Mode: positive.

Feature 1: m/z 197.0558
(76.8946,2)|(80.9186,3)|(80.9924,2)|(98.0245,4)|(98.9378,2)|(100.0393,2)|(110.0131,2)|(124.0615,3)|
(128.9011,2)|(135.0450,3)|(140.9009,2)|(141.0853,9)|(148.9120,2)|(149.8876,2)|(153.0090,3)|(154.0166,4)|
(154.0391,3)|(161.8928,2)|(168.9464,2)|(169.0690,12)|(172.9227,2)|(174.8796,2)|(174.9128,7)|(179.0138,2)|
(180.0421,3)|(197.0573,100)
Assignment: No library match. Formula: undetermined. Fragments with one fitting formula: 100.0393 C4H6NO2+, 98.0245 C4H4NO2+. Elutes at 293 s.

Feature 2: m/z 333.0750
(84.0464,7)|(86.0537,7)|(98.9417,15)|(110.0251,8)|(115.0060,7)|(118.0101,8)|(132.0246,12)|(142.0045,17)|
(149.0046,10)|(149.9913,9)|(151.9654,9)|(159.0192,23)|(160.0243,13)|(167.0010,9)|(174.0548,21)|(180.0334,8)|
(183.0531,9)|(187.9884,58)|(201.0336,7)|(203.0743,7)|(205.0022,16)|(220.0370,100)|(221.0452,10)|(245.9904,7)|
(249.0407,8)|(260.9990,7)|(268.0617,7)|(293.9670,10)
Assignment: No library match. Formula candidates: C12H17N2O7S+, score 0.29. Elutes at 227 s.

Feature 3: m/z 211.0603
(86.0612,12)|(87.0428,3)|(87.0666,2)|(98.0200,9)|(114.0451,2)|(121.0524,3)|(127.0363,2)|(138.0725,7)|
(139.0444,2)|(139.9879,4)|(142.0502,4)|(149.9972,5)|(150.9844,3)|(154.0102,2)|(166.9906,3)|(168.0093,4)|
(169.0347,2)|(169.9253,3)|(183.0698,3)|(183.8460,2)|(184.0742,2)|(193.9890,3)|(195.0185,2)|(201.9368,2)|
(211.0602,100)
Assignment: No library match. Formula: undetermined. Fragments with one fitting formula: 87.0428 C4H7O2+. Elutes at 264 s.

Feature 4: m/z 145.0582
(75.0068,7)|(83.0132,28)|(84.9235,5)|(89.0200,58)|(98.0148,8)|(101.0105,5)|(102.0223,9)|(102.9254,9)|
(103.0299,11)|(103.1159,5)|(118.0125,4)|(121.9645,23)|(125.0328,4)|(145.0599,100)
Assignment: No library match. Formula: undetermined. Fragments with one fitting formula: 75.0068 C2H3O3+. Elutes at 213 s.

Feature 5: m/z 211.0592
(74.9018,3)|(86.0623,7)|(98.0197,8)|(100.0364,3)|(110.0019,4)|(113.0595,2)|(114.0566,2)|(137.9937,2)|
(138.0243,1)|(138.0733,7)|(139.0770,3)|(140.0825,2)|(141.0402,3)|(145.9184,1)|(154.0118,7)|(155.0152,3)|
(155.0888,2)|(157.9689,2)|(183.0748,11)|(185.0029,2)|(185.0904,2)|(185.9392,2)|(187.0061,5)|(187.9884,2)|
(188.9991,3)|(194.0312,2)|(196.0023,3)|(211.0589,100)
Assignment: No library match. Formula: undetermined. Neutral losses: NH3 to 194.0312. Elutes at 256 s.

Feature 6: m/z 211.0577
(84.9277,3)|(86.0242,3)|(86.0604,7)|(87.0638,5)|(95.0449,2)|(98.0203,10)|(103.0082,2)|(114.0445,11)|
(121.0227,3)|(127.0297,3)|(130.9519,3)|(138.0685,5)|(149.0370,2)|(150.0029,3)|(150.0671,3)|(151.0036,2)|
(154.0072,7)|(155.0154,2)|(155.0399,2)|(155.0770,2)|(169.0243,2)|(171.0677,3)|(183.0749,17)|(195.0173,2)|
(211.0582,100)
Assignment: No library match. Formula: undetermined. Fragments with one fitting formula: 86.0242 C3H4NO2+. Elutes at 251 s.

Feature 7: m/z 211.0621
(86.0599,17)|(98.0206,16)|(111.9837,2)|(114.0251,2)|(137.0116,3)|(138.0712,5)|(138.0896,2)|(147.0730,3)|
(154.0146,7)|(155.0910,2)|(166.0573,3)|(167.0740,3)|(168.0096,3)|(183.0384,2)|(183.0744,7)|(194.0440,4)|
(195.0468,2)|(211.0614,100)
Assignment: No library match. Formula candidates: C11H7N4O+, score 0.10. Elutes at 274 s.

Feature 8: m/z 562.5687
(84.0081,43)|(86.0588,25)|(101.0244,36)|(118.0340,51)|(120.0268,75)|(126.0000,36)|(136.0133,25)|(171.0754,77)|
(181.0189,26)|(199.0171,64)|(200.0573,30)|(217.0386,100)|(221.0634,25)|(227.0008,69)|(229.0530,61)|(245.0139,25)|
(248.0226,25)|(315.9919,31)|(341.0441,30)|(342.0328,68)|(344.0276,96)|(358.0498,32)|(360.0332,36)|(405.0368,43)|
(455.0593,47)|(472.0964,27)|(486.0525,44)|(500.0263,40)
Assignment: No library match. Formula: undetermined. Fragments with one fitting formula: 86.0588 C4H8NO+, 84.0081 C3H2NO2+. Elutes at 214 s.

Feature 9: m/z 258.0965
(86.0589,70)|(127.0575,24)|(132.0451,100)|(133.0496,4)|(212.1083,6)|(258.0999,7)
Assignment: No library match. Formula candidates: C15H16NOS+, score 0.22. Fragments with one fitting formula: 86.0589 C4H8NO+. Elutes at 230 s.

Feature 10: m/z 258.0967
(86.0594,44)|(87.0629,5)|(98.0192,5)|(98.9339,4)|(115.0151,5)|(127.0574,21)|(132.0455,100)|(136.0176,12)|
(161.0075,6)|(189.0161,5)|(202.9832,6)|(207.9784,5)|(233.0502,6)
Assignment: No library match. Formula candidates: C11H16NO6+, score 0.50. The first would be C11H15NO6 as [M+H]+. Assuming C11H16NO6+: assigned ions: 161.0075 C5H5O6+, 132.0455 C8H6NO+, 86.0594 C4H8NO+. Elutes at 231 s.

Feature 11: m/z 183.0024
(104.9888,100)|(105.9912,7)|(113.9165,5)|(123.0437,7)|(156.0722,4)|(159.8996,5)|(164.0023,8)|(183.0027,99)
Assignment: Likely inorganic or metal-containing ion. This scan alone may not settle the call. Confidence 0.78. Elutes at 233 s.

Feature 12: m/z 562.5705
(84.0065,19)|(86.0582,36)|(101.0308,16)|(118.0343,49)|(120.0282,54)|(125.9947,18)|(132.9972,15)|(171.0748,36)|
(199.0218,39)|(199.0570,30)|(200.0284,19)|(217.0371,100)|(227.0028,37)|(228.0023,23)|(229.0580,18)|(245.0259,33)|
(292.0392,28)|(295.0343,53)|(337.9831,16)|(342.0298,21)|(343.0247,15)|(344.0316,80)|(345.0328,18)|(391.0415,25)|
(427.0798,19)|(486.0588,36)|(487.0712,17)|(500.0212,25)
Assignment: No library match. Formula: undetermined. Fragments with one fitting formula: 86.0582 C4H8NO+, 84.0065 C3H2NO2+. Elutes at 212 s.

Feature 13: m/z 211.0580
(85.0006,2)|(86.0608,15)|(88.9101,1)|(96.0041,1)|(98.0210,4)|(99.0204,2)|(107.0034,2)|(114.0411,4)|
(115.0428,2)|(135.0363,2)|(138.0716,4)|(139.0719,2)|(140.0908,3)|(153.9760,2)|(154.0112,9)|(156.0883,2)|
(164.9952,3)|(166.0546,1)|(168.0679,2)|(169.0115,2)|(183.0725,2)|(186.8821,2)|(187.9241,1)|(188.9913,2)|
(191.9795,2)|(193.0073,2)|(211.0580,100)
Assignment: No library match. Formula: undetermined. Neutral losses: C3H6 to 169.0115. Elutes at 254 s.

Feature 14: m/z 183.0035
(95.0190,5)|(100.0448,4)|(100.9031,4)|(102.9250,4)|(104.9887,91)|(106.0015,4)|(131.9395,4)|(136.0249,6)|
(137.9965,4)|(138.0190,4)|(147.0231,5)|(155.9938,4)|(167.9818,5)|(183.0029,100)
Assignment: Likely inorganic or metal-containing ion. This scan alone may not settle the call. Confidence 0.73. Elutes at 236 s.

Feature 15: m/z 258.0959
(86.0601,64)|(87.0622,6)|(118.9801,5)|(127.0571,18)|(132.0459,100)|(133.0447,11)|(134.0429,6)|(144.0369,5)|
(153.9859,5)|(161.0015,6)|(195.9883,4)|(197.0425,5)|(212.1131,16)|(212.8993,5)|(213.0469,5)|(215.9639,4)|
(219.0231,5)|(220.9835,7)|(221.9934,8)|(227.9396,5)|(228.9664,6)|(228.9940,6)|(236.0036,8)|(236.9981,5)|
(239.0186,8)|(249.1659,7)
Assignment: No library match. Formula candidates: C15H16NOS+, score 0.14. Fragments with one fitting formula: 86.0601 C4H8NO+. Elutes at 228 s.

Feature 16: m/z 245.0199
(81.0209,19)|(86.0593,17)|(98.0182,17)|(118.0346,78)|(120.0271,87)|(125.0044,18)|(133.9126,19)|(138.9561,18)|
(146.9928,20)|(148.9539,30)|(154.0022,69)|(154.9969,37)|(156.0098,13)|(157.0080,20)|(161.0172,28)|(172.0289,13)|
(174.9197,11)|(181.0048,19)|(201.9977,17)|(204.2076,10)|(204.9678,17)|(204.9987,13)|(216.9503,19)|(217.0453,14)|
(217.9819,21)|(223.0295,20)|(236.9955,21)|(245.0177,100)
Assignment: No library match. Formula: undetermined. Neutral losses: CH2O2 + H2O to 181.0048. Fragments with one fitting formula: 86.0593 C4H8NO+. Elutes at 215 s.

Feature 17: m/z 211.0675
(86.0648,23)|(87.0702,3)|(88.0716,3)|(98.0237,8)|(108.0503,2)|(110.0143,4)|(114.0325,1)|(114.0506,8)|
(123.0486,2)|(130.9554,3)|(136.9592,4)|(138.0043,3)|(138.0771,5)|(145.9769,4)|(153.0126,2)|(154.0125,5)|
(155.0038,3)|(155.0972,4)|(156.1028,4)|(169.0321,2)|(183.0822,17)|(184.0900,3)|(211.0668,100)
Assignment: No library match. Formula: undetermined. Neutral losses: C4H8 to 155.0038. Fragments with one fitting formula: 98.0237 C4H4NO2+. Elutes at 297 s.

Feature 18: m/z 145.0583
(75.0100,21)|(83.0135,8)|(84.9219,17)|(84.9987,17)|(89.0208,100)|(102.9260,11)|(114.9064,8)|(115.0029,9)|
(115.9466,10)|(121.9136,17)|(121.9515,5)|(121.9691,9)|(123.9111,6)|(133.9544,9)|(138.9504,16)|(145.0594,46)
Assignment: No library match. Formula: undetermined. Elutes at 215 s.

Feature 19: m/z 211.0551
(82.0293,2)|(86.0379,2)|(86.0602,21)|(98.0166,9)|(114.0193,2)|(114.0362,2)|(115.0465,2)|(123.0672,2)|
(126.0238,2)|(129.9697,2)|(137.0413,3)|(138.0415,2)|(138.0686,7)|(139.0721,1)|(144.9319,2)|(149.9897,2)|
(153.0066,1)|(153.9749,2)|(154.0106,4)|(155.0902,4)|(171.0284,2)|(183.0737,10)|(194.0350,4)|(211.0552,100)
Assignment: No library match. Formula: undetermined. Fragments with one fitting formula: 86.0602 C4H8NO+, 82.0293 C4H4NO+. Elutes at 235 s.

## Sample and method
Species named by the depositors: Escherichia coli
MS platform: maXis 4G
Study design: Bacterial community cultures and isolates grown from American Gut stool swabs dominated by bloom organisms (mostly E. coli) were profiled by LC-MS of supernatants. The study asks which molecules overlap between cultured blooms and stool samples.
Material: culture supernatant
Extract: solid-phase extraction, methanol eluate
Medium: tryptic soy broth
Data set: AMG Bloom Attack
